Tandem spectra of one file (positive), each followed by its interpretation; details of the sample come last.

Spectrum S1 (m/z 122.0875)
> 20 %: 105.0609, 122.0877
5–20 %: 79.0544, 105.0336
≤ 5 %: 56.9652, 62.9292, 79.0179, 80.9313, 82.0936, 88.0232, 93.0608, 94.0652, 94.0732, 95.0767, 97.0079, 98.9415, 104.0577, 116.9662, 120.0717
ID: Neutral losses: NH3 to 105.0609, HCN to 95.0767. Formula: undetermined. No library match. It comes off at 10.2 min.

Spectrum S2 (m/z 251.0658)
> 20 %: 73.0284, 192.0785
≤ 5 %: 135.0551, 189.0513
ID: Tentatively 2-(1,3-benzoxazol-2-ylamino)butanedioic acid, O=C(O)CC(Nc1nc2ccccc2o1)C(=O)O (C11H10N2O5, [M+H]+). A better scan would help confirm this. (p = 0.50). It comes off at 9.8 min.
Peak assignments: m/z 135.0551 C7H7N2O+; m/z 73.0284 C3H5O2+
Chance of each structure for C11H10N2O5 [M+H]+: 50% 2-(1,3-benzoxazol-2-ylamino)butanedioic acid, O=C(O)CC(Nc1nc2ccccc2o1)C(=O)O; 4% O=C(O)CC(C(=O)O)n1c(=O)[nH]c2ccccc21 (in silico); 46% none of these

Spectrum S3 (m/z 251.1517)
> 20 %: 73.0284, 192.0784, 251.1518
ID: Neutral losses: C3H9N to 192.0784. Fragments with one fitting formula: 73.0284 C3H5O2+. Formula: undetermined. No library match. It comes off at 9.8 min.

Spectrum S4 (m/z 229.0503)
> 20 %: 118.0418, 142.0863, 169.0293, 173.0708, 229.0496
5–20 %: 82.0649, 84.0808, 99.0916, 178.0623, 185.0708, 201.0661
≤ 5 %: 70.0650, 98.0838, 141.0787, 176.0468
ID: Neutral losses: C2H4O2 to 169.0293. Fragments with one fitting formula: 84.0808 C5H10N+, 82.0649 C5H8N+. Formula: undetermined. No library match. It comes off at 10.0 min.

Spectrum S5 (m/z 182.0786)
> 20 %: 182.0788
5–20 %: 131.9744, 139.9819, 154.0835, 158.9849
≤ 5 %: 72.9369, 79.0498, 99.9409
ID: Ion formula probably C7H13NNaO3+. Another ion of the same compound would help confirm this. It comes off at 9.8 min.

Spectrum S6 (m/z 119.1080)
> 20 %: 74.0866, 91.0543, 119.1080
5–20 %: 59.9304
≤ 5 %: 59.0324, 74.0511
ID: Neutral losses: CH3NO to 74.0866. Formula: undetermined. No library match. It comes off at 9.7 min.

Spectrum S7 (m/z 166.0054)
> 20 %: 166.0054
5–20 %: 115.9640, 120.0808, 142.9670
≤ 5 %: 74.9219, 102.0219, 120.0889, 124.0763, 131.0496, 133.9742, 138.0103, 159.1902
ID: Neutral losses: CO to 138.0103. Formula: undetermined. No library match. It comes off at 10.6 min.

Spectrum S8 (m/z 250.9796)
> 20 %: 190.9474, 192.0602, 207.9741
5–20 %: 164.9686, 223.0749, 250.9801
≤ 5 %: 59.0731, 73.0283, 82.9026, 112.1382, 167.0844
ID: Reads as inorganic or metal-containing ion. (p = 0.80). It comes off at 11.0 min.

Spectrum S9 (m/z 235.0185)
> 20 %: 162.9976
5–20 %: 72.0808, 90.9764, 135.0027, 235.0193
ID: Formula candidates: C8H12O4PS+, score 0.47. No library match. It comes off at 9.9 min.

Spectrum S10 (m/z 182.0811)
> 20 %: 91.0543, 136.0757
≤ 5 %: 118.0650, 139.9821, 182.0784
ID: Tentatively O=C(O)C(Cc1ccccc1)NO (C9H11NO3, [M+H]+). Likely class: Carboxylic acids and derivatives. (p = 0.66). It comes off at 10.3 min.
Peak assignments: m/z 136.0757 C8H10NO+ loss of CH2O2; m/z 91.0543 C7H7+ loss of C2H5NO3
Chance of each structure for C9H11NO3 [M+H]+: 66% O=C(O)C(Cc1ccccc1)NO; 3% N,2-dihydroxy-3-phenylpropanamide, O=C(NO)C(O)Cc1ccccc1; 31% none of these

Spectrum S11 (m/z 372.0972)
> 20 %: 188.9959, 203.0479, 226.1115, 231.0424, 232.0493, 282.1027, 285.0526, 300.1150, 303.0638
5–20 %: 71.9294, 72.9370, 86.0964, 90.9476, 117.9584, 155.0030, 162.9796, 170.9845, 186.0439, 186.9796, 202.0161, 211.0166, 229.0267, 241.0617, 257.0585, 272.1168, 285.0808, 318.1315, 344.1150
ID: Likely iron adduct ion: FeC14H24N2O6+. (p = 0.63). It comes off at 9.7 min.

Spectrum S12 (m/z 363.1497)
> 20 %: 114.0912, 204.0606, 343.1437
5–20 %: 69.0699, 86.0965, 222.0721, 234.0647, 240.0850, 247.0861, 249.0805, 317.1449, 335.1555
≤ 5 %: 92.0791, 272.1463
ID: Neutral losses: HF to 343.1437, CO to 335.1555, CH2O2 to 317.1449. Fragments with one fitting formula: 114.0912 C6H12NO+, 86.0965 C5H12N+, 69.0699 C5H9+. Formula: undetermined. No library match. It comes off at 9.8 min.

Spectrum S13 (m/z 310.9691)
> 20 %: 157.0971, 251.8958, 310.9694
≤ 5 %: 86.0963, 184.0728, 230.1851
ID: Neutral losses: C3H9N to 251.8958. Formula: undetermined. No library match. It comes off at 11.2 min.

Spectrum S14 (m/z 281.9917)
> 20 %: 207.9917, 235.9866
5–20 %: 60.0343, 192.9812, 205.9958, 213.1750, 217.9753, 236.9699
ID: Neutral losses: CH2O2 to 235.9866, C2H2O3 to 207.9917. Formula candidates: C7H10NO7P2+, score 0.12. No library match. It comes off at 10.4 min.

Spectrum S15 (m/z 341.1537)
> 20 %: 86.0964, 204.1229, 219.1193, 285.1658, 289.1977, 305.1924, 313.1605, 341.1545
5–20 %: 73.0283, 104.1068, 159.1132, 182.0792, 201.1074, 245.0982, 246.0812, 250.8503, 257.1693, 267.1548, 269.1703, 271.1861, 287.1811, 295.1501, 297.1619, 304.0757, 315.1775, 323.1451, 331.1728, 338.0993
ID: Fragments with one fitting formula: 159.1132 C7H15N2O2+, 104.1068 C5H14NO+, 86.0964 C5H12N+, 73.0283 C3H5O2+. Often a marker: 104.1068 (choline), 86.0964 (leucine or isoleucine immonium); isomers are possible. Formula: undetermined. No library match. It comes off at 9.8 min.

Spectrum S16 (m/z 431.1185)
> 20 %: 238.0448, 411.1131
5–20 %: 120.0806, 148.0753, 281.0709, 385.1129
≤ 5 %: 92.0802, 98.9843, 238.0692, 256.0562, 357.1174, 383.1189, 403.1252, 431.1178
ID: Neutral losses: HF to 411.1131. Fragments with one fitting formula: 120.0806 C8H10N+. Often a marker: 120.0806 (phenylalanine immonium); isomers are possible. Formula: undetermined. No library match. It comes off at 10.2 min.

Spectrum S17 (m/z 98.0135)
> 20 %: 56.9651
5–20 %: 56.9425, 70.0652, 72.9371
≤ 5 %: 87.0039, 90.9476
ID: Reads as inorganic or metal-containing ion. (p = 0.80). It comes off at 11.3 min.

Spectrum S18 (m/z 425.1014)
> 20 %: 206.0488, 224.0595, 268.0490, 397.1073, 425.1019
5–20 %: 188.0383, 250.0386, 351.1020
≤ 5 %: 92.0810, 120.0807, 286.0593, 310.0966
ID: Neutral losses: CO to 397.1073, C2H2O3 to 351.1020. Formula: undetermined. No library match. It comes off at 10.2 min.

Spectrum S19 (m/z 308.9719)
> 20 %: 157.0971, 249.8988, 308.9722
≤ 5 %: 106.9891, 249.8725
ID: Neutral losses: C3H9N to 249.8988. Formula: undetermined. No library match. It comes off at 11.2 min.

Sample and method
Source: Homo sapiens
Material: serum
Method: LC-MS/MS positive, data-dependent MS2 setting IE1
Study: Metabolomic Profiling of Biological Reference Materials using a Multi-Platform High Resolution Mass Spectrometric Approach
